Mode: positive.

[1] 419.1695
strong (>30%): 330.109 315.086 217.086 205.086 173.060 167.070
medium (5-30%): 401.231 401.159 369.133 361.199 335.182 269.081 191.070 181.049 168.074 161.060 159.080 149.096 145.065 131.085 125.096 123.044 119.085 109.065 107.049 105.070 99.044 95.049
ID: Tentatively syringaresinol, COc1cc(C2OCC3C(c4cc(OC)c(O)c(OC)c4)OCC23)cc(OC)c1O (C22H26O8, [M+H]+). Retention 3.6 min.
Candidates for C22H26O8 [M+H]+, with the chance of each: syringaresinol, COc1cc(C2OCC3C(c4cc(OC)c(O)c(OC)c4)OCC23)cc(OC)c1O (0.55) | not listed (0.45)
Assigned peaks: 95.049: C6H7O+ | 99.044: C5H7O2+ | 105.070: C8H9+ | 107.049: C7H7O+ | 109.065: C7H9O+ | 119.085: C9H11+ | 123.044: C7H7O2+ | 125.096: C8H13O+ | 131.085: C10H11+ | 145.065: C10H9O+ | 149.096: C10H13O+ | 159.080: C11H11O+ | 161.060: C10H9O2+ | 167.070: C9H11O3+ | 173.060: C11H9O2+ | 181.049: C9H9O4+ | 191.070: C11H11O3+ | 205.086: C12H13O3+ | 217.086: C13H13O3+ | 269.081: C16H13O4+ (C6H14O4 lost) | 315.086: C17H15O6+ (C5H12O2 lost) | 330.109: C18H18O6+• | 369.133: C21H21O6+ (CH6O2 lost) | 401.159: C22H25O7+ (H2O lost)

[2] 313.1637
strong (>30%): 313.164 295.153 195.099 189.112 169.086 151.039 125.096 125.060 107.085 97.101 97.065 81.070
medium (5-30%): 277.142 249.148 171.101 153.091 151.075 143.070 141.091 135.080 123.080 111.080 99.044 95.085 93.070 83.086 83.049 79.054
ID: Ion C16H25O6+, likely [M+H]+ of C16H24O6; structure open. Retention 3.7 min.
Assigned peaks: 79.054: C6H7+ | 81.070: C6H9+ | 83.049: C5H7O+ | 83.086: C6H11+ | 93.070: C7H9+ | 95.085: C7H11+ | 97.065: C6H9O+ | 97.101: C7H13+ | 99.044: C5H7O2+ | 107.085: C8H11+ | 111.080: C7H11O+ | 123.080: C8H11O+ (C8H14O5 lost) | 125.060: C7H9O2+ (C9H16O4 lost) | 125.096: C8H13O+ (C8H12O5 lost) | 141.091: C8H13O2+ (C8H12O4 lost) | 143.070: C7H11O3+ (C9H14O3 lost) | 151.039: C8H7O3+ (C8H18O3 lost) | 151.075: C9H11O2+ (C7H14O4 lost) | 153.091: C9H13O2+ (C7H12O4 lost) | 169.086: C9H13O3+ (C7H12O3 lost) | 171.101: C9H15O3+ (C7H10O3 lost) | 189.112: C9H17O4+ (C7H8O2 lost) | 249.148: C15H21O3+ (CH2O2 + H2O lost) | 295.153: C16H23O5+ (H2O lost) | 313.164: precursor

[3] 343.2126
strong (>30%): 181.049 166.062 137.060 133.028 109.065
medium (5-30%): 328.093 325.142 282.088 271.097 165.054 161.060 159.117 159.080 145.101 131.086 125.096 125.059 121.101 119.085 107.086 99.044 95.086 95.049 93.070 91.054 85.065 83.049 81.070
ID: Tentative composition C18H31O6+. Another ion of the same compound would help confirm this. Retention 3.6 min.
Assigned peaks: 81.070: C6H9+ | 83.049: C5H7O+ | 85.065: C5H9O+ | 91.054: C7H7+ | 93.070: C7H9+ | 95.049: C6H7O+ | 95.086: C7H11+ | 99.044: C5H7O2+ | 107.086: C8H11+ | 109.065: C7H9O+ | 119.085: C9H11+ | 121.101: C9H13+ | 125.059: C7H9O2+ | 125.096: C8H13O+ | 131.086: C10H11+ | 133.028: C8H5O2+ | 137.060: C8H9O2+ | 145.101: C11H13+ (C7H18O6 lost) | 159.080: C11H11O+ (C7H20O5 lost) | 159.117: C12H15+ (C6H16O6 lost) | 161.060: C10H9O2+ (C8H22O4 lost) | 165.054: C9H9O3+ (C9H22O3 lost) | 166.062: C9H10O3+• | 181.049: C9H9O4+ (C9H22O2 lost)

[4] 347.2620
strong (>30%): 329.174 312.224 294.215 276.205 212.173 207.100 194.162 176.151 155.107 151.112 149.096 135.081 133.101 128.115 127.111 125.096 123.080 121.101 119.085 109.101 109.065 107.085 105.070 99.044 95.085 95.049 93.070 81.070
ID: Ion C18H36NO5+, likely [M+NH4]+ of C18H32O5; structure open. What was isolated is the M+1 isotope of that ion. Retention 3.8 min.

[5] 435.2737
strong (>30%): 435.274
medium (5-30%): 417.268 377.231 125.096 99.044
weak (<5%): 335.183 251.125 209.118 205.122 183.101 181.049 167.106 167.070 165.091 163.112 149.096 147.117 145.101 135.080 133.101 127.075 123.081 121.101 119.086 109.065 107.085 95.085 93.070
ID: Low-mass fragments fit 165.091 C10H13O2+, 163.112 C11H15O+, 149.096 C10H13O+, 147.117 C11H15+, 145.101 C11H13+, 133.101 C10H13+, 127.075 C7H11O2+, 125.096 C8H13O+, 123.081 C8H11O+, 121.101 C9H13+, 119.086 C9H11+, 109.065 C7H9O+, 107.085 C8H11+, 99.044 C5H7O2+, 95.085 C7H11+, 93.070 C7H9+. Retention 3.7 min.

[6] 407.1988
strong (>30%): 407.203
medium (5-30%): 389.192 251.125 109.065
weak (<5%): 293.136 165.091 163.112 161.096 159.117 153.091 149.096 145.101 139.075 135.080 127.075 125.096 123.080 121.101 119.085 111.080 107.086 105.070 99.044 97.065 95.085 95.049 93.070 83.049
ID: Low-mass fragments fit 163.112 C11H15O+, 159.117 C12H15+, 149.096 C10H13O+, 145.101 C11H13+, 127.075 C7H11O2+, 125.096 C8H13O+, 123.080 C8H11O+, 121.101 C9H13+, 119.085 C9H11+, 111.080 C7H11O+, 109.065 C7H9O+, 107.086 C8H11+, 105.070 C8H9+, 99.044 C5H7O2+, 97.065 C6H9O+, 95.085 C7H11+, 95.049 C6H7O+, 93.070 C7H9+, 83.049 C5H7O+. Retention 3.7 min.

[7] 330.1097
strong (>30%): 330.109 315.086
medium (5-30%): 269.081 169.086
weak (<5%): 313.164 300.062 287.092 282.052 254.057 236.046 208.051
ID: Likely metal adduct ion. Retention 3.6 min.

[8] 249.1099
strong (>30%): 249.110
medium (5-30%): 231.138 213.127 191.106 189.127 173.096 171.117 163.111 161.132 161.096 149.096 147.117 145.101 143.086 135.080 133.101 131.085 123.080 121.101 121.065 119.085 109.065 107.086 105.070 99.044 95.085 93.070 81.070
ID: Ion C12H18NaO4+, likely [M+Na]+ of C12H18O4; structure open. Another ion of the same compound would help confirm this. Retention 3.7 min.
Assigned peaks: 81.070: C6H9+ (C6H9NaO4 lost) | 93.070: C7H9+ (C5H9NaO4 lost) | 95.085: C7H11+ (C5H7NaO4 lost) | 99.044: C5H7O2+ (C7H11NaO2 lost) | 105.070: C8H9+ (C4H9NaO4 lost) | 107.086: C8H11+ (C4H7NaO4 lost) | 109.065: C7H9O+ (C5H9NaO3 lost) | 119.085: C9H11+ (C3H7NaO4 lost) | 121.065: C8H9O+ (C4H9NaO3 lost) | 121.101: C9H13+ (C3H5NaO4 lost) | 123.080: C8H11O+ (C4H7NaO3 lost) | 131.085: C10H11+ (C2H7NaO4 lost) | 133.101: C10H13+ (C2H5NaO4 lost) | 143.086: C11H11+ (CH7NaO4 lost) | 145.101: C11H13+ (CH5NaO4 lost) | 147.117: C11H15+ (CH3NaO4 lost) | 149.096: C10H13O+ (C2H5NaO3 lost) | 161.096: C11H13O+ (CH5NaO3 lost) | 163.111: C11H15O+ (CH3NaO3 lost) | 173.096: C12H13O+ (H5NaO3 lost) | 191.106: C12H15O2+ (H3NaO2 lost) | 249.110: precursor

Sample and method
Species named by the depositors: Homo sapiens
Instrument: Q Exactive
Preparation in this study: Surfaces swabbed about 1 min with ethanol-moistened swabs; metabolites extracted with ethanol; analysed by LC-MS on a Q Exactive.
Setting: house
Material: surface swab
Extract: ethanol
Title: Homechem LCMS data
